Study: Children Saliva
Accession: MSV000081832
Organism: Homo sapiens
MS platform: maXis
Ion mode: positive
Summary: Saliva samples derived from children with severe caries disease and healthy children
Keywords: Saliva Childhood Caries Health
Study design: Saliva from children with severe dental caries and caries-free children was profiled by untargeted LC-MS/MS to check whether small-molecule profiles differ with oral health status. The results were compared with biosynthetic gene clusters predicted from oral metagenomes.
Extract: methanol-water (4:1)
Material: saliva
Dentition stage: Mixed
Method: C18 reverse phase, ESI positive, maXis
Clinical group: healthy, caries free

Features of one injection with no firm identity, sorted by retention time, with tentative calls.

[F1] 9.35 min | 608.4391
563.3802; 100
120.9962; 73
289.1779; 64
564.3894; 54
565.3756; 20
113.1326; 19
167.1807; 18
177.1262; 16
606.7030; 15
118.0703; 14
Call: Losses from the precursor: C2H7N to 563.3802. Fragments with one fitting formula: 113.1326 C8H17+. Formula: undetermined. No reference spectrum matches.

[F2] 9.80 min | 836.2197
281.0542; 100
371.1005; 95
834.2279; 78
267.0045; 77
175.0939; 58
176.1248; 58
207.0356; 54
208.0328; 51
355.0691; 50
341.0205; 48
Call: Formula: undetermined. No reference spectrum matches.

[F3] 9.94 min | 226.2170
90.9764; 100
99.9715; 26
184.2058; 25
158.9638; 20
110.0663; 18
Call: Tentative composition C14H28NO+. Much of the strong signal is not assigned to this ion.
